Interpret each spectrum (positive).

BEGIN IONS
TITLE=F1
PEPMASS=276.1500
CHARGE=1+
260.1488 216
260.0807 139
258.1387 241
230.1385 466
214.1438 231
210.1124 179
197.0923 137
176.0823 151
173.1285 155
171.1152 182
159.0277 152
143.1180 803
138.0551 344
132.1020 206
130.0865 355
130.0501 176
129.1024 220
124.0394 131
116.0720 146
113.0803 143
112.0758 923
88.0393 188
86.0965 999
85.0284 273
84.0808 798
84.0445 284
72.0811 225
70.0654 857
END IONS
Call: Neutral losses: H2O to 258.1387. Small ions: 116.0720 C5H10NO2+, 88.0393 C3H6NO2+, 86.0965 C5H12N+, 84.0808 C5H10N+, 84.0445 C4H6NO+, 72.0811 C4H10N+, 70.0654 C4H8N+. It comes off at 0.5 min.

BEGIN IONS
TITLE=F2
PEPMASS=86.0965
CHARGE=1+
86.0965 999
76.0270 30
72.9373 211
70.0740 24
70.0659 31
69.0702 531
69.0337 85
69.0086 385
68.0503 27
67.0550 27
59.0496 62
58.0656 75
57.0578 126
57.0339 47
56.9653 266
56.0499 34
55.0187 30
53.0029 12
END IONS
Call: Ion C5H12N+, likely [M+H]+ of C5H11N; structure open. It comes off at 0.6 min.

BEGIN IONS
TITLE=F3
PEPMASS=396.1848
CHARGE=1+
378.1772 134 C16H28NO9+ (H2O lost)
332.1703 58 C15H26NO7+ (CH2O2 + H2O lost)
264.1445 52 C11H22NO6+
247.1368 123
246.1333 999 C11H20NO5+
228.1229 231 C11H18NO4+
218.1388 155 C10H20NO4+
210.1125 53 C11H16NO3+
201.1323 52
200.1284 441 C10H18NO3+
182.1179 62 C10H16NO2+
144.1025 49 C7H14NO2+
136.0776 53
132.1021 108 C6H14NO2+
131.0594 54
130.0863 53 C6H12NO2+
120.0658 63 C4H10NO3+
115.0393 53 C5H7O3+
110.0714 81
97.0285 58 C5H5O2+
88.0394 72 C3H6NO2+
86.0965 207 C5H12N+
85.0286 52 C4H5O2+
84.0809 114 C5H10N+
73.0286 157 C3H5O2+
72.0810 127 C4H10N+
70.0654 86 C4H8N+
57.0340 66 C3H5O+
END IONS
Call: Ion C16H30NO10+, likely [M+H]+ of C16H29NO10; structure open. (p = 0.75). It comes off at 0.5 min.

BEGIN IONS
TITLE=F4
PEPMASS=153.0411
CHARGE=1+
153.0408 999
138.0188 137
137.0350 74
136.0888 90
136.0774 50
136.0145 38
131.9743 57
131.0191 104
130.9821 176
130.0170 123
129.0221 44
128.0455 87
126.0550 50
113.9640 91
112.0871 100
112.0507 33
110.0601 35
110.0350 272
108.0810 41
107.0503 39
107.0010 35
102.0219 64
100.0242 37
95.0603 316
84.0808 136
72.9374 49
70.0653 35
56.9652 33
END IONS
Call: Ion formula probably C5H5N4O2+. This scan alone may not settle the call. It comes off at 0.6 min.

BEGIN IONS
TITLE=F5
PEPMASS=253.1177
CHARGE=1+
253.1216 329
236.0951 93
236.0696 96
208.1000 67
208.0636 132
195.1158 90
182.0812 191 C9H12NO3+ (C3H5NO lost)
168.0652 88 C8H10NO3+ (C4H7NO lost)
165.0545 128 C9H9O3+ (C3H8N2O lost)
140.0344 227 C6H6NO3+
137.0460 330
136.0760 195 C8H10NO+
130.0865 186 C6H12NO2+
129.1038 78 C6H13N2O+
128.0707 87 C6H10NO2+
126.0564 75 C6H8NO2+
121.0842 97
120.0809 999 C8H10N+
116.0706 77 C5H10NO2+
114.0663 86
110.0714 125
102.0550 82 C4H8NO2+
87.0440 85 C4H7O2+
86.0964 246 C5H12N+
84.0808 513 C5H10N+
84.0445 66 C4H6NO+
72.0810 123 C4H10N+
70.0654 160 C4H8N+
END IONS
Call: Ion formula probably C12H17N2O4+. (p = 0.55). It comes off at 0.6 min.

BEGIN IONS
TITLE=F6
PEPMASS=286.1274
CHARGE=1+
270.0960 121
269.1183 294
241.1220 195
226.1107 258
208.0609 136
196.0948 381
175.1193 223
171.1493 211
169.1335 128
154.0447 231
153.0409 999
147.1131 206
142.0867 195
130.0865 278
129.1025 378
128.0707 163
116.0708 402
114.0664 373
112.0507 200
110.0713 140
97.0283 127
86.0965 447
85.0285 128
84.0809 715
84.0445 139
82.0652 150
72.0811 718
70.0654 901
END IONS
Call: Small ions: 116.0708 C5H10NO2+, 86.0965 C5H12N+, 85.0285 C4H5O2+, 84.0809 C5H10N+, 84.0445 C4H6NO+, 82.0652 C5H8N+, 72.0811 C4H10N+, 70.0654 C4H8N+. It comes off at 0.5 min.

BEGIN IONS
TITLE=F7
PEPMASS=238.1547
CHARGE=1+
238.1561 266 precursor
224.0940 360
222.0797 92
221.1318 86
194.0810 156
193.1007 97
192.1049 263
192.0893 83
182.0815 118
179.0589 128
176.0705 356
175.1232 158 C11H15N2+ (CH5NO2 lost)
165.0545 141
150.0550 360 C8H8NO2+ (C4H12N2 lost)
146.0603 94 C9H8NO+ (C3H12N2O lost)
140.0344 268
136.0760 648 C8H10NO+
132.0810 164 C9H10N+
130.0864 107 C6H12NO2+
114.0663 117 C4H8N3O+
110.0726 84
109.0762 85 C6H9N2+
101.1074 446 C5H13N2+
86.0965 230 C5H12N+
84.0809 386 C5H10N+
72.0810 659 C4H10N+
70.0654 151 C4H8N+
58.0656 999 C3H8N+
END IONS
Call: Ion C12H20N3O2+, likely [M+H]+ of C12H19N3O2; structure open. (p = 0.88). It comes off at 0.5 min.

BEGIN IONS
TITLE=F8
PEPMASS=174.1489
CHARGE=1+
174.1489 999 precursor
159.0764 134
158.0923 50
156.1383 25 C9H18NO+ (H2O lost)
130.0976 56
130.0864 39 C6H12NO2+ (C3H8 lost)
129.1024 59
128.1071 37 C7H14NO+ (C2H6O lost)
128.0707 300
118.0863 48 C5H12NO2+ (C4H8 lost)
116.0707 181 C5H10NO2+ (C4H10 lost)
115.0867 60
114.0551 60
113.0710 83
112.0757 34 C6H10NO+ (C3H10O lost)
87.0441 23 C4H7O2+ (C5H13N lost)
86.0965 95 C5H12N+ (C4H8O2 lost)
86.0601 26 C4H8NO+ (C5H12O lost)
84.0808 44 C5H10N+ (C4H10O2 lost)
84.0445 29 C4H6NO+ (C5H14O lost)
82.0652 44 C5H8N+ (C4H12O2 lost)
72.0810 100 C4H10N+
70.0654 292 C4H8N+
69.0702 42 C5H9+
60.0812 276 C3H10N+
60.0560 146
59.0734 43
58.0656 72 C3H8N+
END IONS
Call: The ion is C9H20NO2+. (p = 0.95). It comes off at 0.5 min.

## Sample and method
Organism: Mus musculus
Mass spectrometer: Q-Exactive
Preparation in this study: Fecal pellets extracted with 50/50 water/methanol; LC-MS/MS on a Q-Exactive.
Setting: On counter
Cage: 11
Time: collection 1
Extract: 50/50 water/methanol
Genotype: LDLR knockout
Medium: high-fat diet
Treatment: room air control
Latitude and longitude as deposited: 32.84 N, 117.26 W
Dose: 4 weeks
Material: feces
Title: Mouse Fecal Metabolites
